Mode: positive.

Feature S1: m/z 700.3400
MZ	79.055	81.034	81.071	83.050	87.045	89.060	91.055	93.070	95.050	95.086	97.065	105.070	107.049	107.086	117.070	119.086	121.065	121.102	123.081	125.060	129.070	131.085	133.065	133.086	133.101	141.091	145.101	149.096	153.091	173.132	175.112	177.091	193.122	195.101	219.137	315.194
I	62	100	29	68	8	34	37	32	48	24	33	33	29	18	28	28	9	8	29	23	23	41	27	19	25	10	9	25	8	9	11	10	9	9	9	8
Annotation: Low-mass fragments fit 173.132 C13H17+, 149.096 C10H13O+, 145.101 C11H13+, 141.091 C8H13O2+, 131.085 C10H11+, 129.070 C10H9+, 125.060 C7H9O2+, 123.081 C8H11O+, 121.102 C9H13+, 121.065 C8H9O+, 119.086 C9H11+, 117.070 C9H9+, 107.086 C8H11+, 107.049 C7H7O+, 105.070 C8H9+, 97.065 C6H9O+, 95.086 C7H11+, 95.050 C6H7O+, 93.070 C7H9+, 91.055 C7H7+, 89.060 C4H9O2+, 87.045 C4H7O2+, 83.050 C5H7O+, 81.071 C6H9+, 81.034 C5H5O+, 79.055 C6H7+. Retention time: 4.3 min.

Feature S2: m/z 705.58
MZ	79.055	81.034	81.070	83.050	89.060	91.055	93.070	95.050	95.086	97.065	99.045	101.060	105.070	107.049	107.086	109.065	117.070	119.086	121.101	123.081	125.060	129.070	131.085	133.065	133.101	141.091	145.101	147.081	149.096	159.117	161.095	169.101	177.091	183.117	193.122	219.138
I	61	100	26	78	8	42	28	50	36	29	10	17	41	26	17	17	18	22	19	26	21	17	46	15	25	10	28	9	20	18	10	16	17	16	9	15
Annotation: Low-mass fragments fit 169.101 C13H13+, 159.117 C12H15+, 149.096 C10H13O+, 145.101 C11H13+, 131.085 C10H11+, 129.070 C10H9+, 123.081 C8H11O+, 121.101 C9H13+, 119.086 C9H11+, 117.070 C9H9+, 109.065 C7H9O+, 107.086 C8H11+, 107.049 C7H7O+, 105.070 C8H9+, 101.060 C5H9O2+, 99.045 C5H7O2+, 97.065 C6H9O+, 95.086 C7H11+, 95.050 C6H7O+, 93.070 C7H9+, 91.055 C7H7+, 89.060 C4H9O2+, 83.050 C5H7O+, 81.070 C6H9+, 81.034 C5H5O+, 79.055 C6H7+. Retention time: 4.3 min.

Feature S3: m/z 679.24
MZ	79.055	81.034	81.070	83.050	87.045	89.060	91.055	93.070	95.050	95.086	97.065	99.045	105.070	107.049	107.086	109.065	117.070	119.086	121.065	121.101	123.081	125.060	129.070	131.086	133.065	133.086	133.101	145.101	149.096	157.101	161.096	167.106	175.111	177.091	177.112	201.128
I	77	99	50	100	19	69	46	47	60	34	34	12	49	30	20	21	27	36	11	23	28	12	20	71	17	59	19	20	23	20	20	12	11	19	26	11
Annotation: Low-mass fragments fit 157.101 C12H13+, 149.096 C10H13O+, 145.101 C11H13+, 131.086 C10H11+, 129.070 C10H9+, 125.060 C7H9O2+, 123.081 C8H11O+, 121.101 C9H13+, 121.065 C8H9O+, 119.086 C9H11+, 117.070 C9H9+, 109.065 C7H9O+, 107.086 C8H11+, 107.049 C7H7O+, 105.070 C8H9+, 99.045 C5H7O2+, 97.065 C6H9O+, 95.086 C7H11+, 95.050 C6H7O+, 93.070 C7H9+, 91.055 C7H7+, 89.060 C4H9O2+, 87.045 C4H7O2+, 83.050 C5H7O+, 81.070 C6H9+, 81.034 C5H5O+, 79.055 C6H7+. Retention time: 4.3 min.

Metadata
Organism: Homo sapiens
MS platform: Q Exactive
Study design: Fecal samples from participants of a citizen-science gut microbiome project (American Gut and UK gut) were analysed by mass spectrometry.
Material: feces
Method: Q Exactive
Dataset: AMG SeedGrant
